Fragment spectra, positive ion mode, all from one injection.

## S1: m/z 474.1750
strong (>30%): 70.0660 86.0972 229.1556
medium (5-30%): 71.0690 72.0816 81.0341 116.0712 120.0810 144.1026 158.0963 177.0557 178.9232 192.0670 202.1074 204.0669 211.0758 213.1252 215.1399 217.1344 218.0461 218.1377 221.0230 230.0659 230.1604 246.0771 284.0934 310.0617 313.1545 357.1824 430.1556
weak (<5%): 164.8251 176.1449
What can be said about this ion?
Small ions: 144.1026 C7H14NO2+, 120.0810 C8H10N+, 116.0712 C5H10NO2+, 86.0972 C5H12N+, 81.0341 C5H5O+, 72.0816 C4H10N+, 70.0660 C4H8N+. Formula: undetermined. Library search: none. Elutes at 9.2 min.

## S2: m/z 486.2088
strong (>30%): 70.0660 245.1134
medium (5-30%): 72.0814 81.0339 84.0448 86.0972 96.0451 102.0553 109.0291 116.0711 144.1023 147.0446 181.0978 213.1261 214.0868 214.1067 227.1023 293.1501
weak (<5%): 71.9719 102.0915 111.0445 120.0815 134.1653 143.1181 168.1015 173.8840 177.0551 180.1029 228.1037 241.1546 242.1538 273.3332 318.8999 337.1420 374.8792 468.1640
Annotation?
Small ions: 144.1023 C7H14NO2+, 116.0711 C5H10NO2+, 109.0291 C6H5O2+, 102.0553 C4H8NO2+, 96.0451 C5H6NO+, 86.0972 C5H12N+, 84.0448 C4H6NO+, 81.0339 C5H5O+, 72.0814 C4H10N+, 70.0660 C4H8N+. Formula: undetermined. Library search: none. Elutes at 9.2 min.

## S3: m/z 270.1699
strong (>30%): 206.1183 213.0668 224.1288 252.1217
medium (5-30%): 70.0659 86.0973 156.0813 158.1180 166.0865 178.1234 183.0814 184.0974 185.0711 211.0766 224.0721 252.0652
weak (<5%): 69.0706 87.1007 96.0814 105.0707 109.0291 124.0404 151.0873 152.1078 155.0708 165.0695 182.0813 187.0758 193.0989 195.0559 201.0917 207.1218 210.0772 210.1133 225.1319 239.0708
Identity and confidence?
Precursor loses C2H6O to 224.1288. Small ions: 158.1180 C8H16NO2+, 86.0973 C5H12N+, 70.0659 C4H8N+. Formula: undetermined. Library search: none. Elutes at 9.2 min.

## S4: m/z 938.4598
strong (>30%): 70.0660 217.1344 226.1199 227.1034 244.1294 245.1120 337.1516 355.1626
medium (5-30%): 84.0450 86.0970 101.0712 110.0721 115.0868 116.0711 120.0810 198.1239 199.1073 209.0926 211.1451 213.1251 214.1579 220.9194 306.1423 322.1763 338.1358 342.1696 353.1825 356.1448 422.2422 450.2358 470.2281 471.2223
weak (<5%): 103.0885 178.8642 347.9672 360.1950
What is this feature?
Small ions: 120.0810 C8H10N+, 116.0711 C5H10NO2+, 115.0868 C5H11N2O+, 110.0721 C5H8N3+, 101.0712 C4H9N2O+, 86.0970 C5H12N+, 84.0450 C4H6NO+, 70.0660 C4H8N+. Formula: undetermined. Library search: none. Elutes at 9.2 min.

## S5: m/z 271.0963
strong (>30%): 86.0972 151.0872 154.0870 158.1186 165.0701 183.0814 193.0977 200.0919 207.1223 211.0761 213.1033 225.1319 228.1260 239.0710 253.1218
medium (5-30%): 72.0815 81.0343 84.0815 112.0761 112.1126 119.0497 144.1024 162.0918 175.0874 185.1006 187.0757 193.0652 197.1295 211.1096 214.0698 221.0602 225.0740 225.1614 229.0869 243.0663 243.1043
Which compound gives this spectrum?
Precursor loses C2H4 to 243.0663, CH4O to 239.0710, C2H2O to 229.0869, C2H4O2 to 211.0761. Small ions: 154.0870 C8H12NO2+, 151.0872 C8H11N2O+, 144.1024 C7H14NO2+, 112.1126 C7H14N+, 112.0761 C6H10NO+, 86.0972 C5H12N+, 84.0815 C5H10N+, 81.0343 C5H5O+, 72.0815 C4H10N+. Formula: undetermined. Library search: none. Elutes at 9.2 min.

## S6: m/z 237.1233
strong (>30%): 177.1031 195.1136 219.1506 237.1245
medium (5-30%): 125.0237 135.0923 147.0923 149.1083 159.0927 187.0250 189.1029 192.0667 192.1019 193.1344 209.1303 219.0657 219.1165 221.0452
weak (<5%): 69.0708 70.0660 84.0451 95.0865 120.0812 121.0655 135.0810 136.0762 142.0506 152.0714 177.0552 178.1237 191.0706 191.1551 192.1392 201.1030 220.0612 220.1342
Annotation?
Ion C12H17N2O3+, likely [M+H]+ of C12H16N2O3; structure open. Elutes at 9.2 min.
Peaks:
  237.1245 C12H17N2O3+ precursor
  209.1303 C11H17N2O2+
  201.1030 C12H13N2O+
  195.1136 C10H15N2O2+
  193.1344 C11H17N2O+
  192.1019 C11H14NO2+
  192.0667 C10H10NO3+
  191.0706 C11H11O3+
  189.1029 C11H13N2O+
  178.1237 C11H16NO+
  177.1031 C10H13N2O+
  177.0552 C10H9O3+
  159.0927 C10H11N2+
  152.0714 C8H10NO2+
  149.1083 C9H13N2+
  147.0923 C9H11N2+
  142.0506 C6H8NO3+
  136.0762 C8H10NO+
  135.0923 C8H11N2+
  135.0810 C9H11O+
  125.0237 C6H5O3+
  121.0655 C8H9O+
  95.0865 C7H11+
  70.0660 C4H8N+
  69.0708 C5H9+

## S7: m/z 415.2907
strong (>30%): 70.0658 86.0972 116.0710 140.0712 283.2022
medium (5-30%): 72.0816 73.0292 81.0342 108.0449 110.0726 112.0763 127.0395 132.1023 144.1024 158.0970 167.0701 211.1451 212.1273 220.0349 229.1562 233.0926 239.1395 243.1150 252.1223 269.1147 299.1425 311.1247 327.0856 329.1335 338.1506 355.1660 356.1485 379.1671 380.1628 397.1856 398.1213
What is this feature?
Small ions: 158.0970 C11H12N+, 144.1024 C7H14NO2+, 140.0712 C7H10NO2+, 132.1023 C6H14NO2+, 127.0395 C6H7O3+, 116.0710 C5H10NO2+, 112.0763 C6H10NO+, 108.0449 C6H6NO+, 86.0972 C5H12N+, 81.0342 C5H5O+, 73.0292 C3H5O2+, 72.0816 C4H10N+, 70.0658 C4H8N+. Formula candidates: C20H39N4O5+ (score 0.18, explains 67%). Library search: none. Elutes at 9.2 min.

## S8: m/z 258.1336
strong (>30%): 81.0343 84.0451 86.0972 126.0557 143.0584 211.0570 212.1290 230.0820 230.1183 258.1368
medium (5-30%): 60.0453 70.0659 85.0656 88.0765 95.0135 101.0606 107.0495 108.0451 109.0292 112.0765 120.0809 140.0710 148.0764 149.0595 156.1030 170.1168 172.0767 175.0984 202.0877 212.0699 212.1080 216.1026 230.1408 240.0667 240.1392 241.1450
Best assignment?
Ion formula probably C12H20NO5+. Elutes at 9.2 min.
Peaks:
  258.1368 C12H20NO5+ precursor
  212.1290 C11H18NO3+
  172.0767 C11H10NO+
  156.1030 C8H14NO2+
  149.0595 C9H9O2+
  148.0764 C9H10NO+
  140.0710 C7H10NO2+
  126.0557 C6H8NO2+
  120.0809 C8H10N+
  112.0765 C6H10NO+
  109.0292 C6H5O2+
  108.0451 C6H6NO+
  107.0495 C7H7O+
  101.0606 C5H9O2+
  95.0135 C5H3O2+
  88.0765 C4H10NO+
  86.0972 C5H12N+
  85.0656 C5H9O+
  84.0451 C4H6NO+
  81.0343 C5H5O+
  70.0659 C4H8N+
  60.0453 C2H6NO+

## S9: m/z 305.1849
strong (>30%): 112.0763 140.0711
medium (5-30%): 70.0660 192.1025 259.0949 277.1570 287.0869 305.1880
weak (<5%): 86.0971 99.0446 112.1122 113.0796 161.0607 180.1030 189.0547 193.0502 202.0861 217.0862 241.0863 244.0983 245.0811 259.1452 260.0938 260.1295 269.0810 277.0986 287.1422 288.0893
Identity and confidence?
Small ions: 140.0711 C7H10NO2+, 112.0763 C6H10NO+, 70.0660 C4H8N+. Formula candidates: C17H25N2O3+ (score 0.16, explains 62%). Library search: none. Elutes at 9.2 min.

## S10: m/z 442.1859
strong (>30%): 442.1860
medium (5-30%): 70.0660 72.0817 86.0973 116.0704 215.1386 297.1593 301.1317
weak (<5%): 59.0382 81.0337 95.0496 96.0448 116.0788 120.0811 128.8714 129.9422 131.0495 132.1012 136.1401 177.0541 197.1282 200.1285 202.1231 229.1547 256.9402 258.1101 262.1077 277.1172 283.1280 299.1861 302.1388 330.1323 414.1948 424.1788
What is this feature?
Ion formula probably C24H28NO7+. Elutes at 9.2 min.
Peaks:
  442.1860 C24H28NO7+ precursor
  424.1788 C24H26NO6+
  301.1317 C17H19NO4+•
  297.1593 C15H23NO5+•
  262.1077 C14H16NO4+
  258.1101 C12H18O6+•
  202.1231 C13H16NO+
  200.1285 C10H18NO3+
  131.0495 C9H7O+
  120.0811 C8H10N+
  116.0704 C5H10NO2+
  96.0448 C5H6NO+
  95.0496 C6H7O+
  86.0973 C5H12N+
  81.0337 C5H5O+
  72.0817 C4H10N+
  70.0660 C4H8N+

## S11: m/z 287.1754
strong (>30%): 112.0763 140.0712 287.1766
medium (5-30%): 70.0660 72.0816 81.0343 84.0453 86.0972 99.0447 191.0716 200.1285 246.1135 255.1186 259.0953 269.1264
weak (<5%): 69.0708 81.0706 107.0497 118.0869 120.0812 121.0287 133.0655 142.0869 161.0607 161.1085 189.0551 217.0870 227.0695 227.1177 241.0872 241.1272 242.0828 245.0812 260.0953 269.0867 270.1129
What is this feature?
Ion formula probably C17H23N2O2+. Elutes at 9.2 min.
Peaks:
  287.1766 C17H23N2O2+ precursor
  161.1085 C10H13N2+
  161.0607 C10H9O2+
  142.0869 C7H12NO2+
  140.0712 C7H10NO2+
  133.0655 C9H9O+
  121.0287 C7H5O2+
  120.0812 C8H10N+
  118.0869 C5H12NO2+
  112.0763 C6H10NO+
  107.0497 C7H7O+
  99.0447 C5H7O2+
  86.0972 C5H12N+
  84.0453 C4H6NO+
  81.0706 C6H9+
  81.0343 C5H5O+
  72.0816 C4H10N+
  70.0660 C4H8N+
  69.0708 C5H9+

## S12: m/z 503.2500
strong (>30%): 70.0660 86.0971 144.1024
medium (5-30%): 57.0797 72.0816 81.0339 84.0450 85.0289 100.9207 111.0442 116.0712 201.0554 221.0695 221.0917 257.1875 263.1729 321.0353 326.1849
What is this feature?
Small ions: 144.1024 C7H14NO2+, 116.0712 C5H10NO2+, 111.0442 C6H7O2+, 86.0971 C5H12N+, 85.0289 C4H5O2+, 84.0450 C4H6NO+, 81.0339 C5H5O+, 72.0816 C4H10N+, 70.0660 C4H8N+. Formula candidates: C25H35N4O7+ (score 0.21, explains 84%). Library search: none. Elutes at 9.2 min.

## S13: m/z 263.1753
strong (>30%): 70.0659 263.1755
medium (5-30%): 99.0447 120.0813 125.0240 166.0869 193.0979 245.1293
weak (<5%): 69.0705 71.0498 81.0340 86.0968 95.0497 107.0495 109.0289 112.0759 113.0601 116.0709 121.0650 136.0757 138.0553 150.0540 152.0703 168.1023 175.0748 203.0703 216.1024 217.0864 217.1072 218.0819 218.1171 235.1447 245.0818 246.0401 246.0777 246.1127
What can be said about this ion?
Ion C15H23N2O2+, likely [M+H]+ of C15H22N2O2; structure open. Elutes at 9.2 min.
Peaks:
  263.1755 C15H23N2O2+ precursor
  193.0979 C10H13N2O2+
  168.1023 C9H14NO2+
  166.0869 C9H12NO2+
  138.0553 C7H8NO2+
  120.0813 C8H10N+
  116.0709 C5H10NO2+
  99.0447 C5H7O2+
  71.0498 C4H7O+
  70.0659 C4H8N+

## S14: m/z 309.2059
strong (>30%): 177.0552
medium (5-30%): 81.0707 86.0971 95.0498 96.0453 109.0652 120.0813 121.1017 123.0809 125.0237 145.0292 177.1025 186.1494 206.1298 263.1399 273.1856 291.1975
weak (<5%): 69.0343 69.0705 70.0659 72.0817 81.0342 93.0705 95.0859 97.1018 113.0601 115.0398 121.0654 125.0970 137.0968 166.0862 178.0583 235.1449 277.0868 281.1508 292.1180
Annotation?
Small ions: 125.0237 C6H5O3+, 123.0809 C8H11O+, 121.1017 C9H13+, 120.0813 C8H10N+, 109.0652 C7H9O+, 96.0453 C5H6NO+, 95.0498 C6H7O+, 86.0971 C5H12N+, 81.0707 C6H9+. Formula: undetermined. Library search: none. Elutes at 9.2 min.

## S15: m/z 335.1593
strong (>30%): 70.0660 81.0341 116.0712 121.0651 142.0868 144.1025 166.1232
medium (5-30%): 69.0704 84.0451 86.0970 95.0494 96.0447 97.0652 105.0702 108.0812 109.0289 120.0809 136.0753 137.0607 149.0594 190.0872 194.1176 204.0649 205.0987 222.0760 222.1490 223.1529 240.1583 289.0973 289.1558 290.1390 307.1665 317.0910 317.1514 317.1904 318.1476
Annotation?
Ion formula probably C17H23N2O5+. Elutes at 9.2 min.
Peaks:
  317.1514 C17H21N2O4+
  307.1665 C16H23N2O4+
  290.1390 C16H20NO4+
  289.1558 C16H21N2O3+
  222.1490 C13H20NO2+
  205.0987 C11H13N2O2+
  194.1176 C11H16NO2+
  190.0872 C11H12NO2+
  166.1232 C10H16NO+
  149.0594 C9H9O2+
  144.1025 C7H14NO2+
  142.0868 C7H12NO2+
  137.0607 C8H9O2+
  136.0753 C8H10NO+
  121.0651 C8H9O+
  120.0809 C8H10N+
  116.0712 C5H10NO2+
  109.0289 C6H5O2+
  108.0812 C7H10N+
  105.0702 C8H9+
  97.0652 C6H9O+
  96.0447 C5H6NO+
  95.0494 C6H7O+
  86.0970 C5H12N+
  84.0451 C4H6NO+
  81.0341 C5H5O+
  70.0660 C4H8N+
  69.0704 C5H9+

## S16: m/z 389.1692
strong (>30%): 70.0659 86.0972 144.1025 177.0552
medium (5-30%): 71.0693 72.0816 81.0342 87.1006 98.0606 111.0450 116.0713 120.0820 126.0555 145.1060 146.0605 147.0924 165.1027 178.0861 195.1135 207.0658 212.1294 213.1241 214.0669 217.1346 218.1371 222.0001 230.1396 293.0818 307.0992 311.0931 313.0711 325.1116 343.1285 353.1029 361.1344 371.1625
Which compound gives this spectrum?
Ion formula probably C20H25N2O6+. Elutes at 9.2 min.
Peaks:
  371.1625 C20H23N2O5+
  311.0931 C18H15O5+
  293.0818 C18H13O4+
  230.1396 C11H20NO4+
  217.1346 C13H17N2O+
  213.1241 C10H17N2O3+
  212.1294 C11H18NO3+
  207.0658 C11H11O4+
  195.1135 C10H15N2O2+
  178.0861 C10H12NO2+
  177.0552 C10H9O3+
  165.1027 C9H13N2O+
  147.0924 C9H11N2+
  146.0605 C9H8NO+
  144.1025 C7H14NO2+
  126.0555 C6H8NO2+
  120.0820 C8H10N+
  116.0713 C5H10NO2+
  111.0450 C6H7O2+
  98.0606 C5H8NO+
  86.0972 C5H12N+
  81.0342 C5H5O+
  72.0816 C4H10N+
  70.0659 C4H8N+

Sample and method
Source given for the study: cereal vinegar sediment (food)
Mass spectrometer: Q Exactive HF-X
Study design: Untargeted LC-MS/MS profiling of the metabolite composition of cereal vinegar sediment, a precipitate from traditional grain vinegar. Runs are replicate extracts of the same sediment in positive mode; the hepatoprotective mouse study is not part of these runs.
Run details: method: positive mode, HSS T3, Q Exactive HF-X; material: cereal vinegar sediment; extract: 80% methanol
Title: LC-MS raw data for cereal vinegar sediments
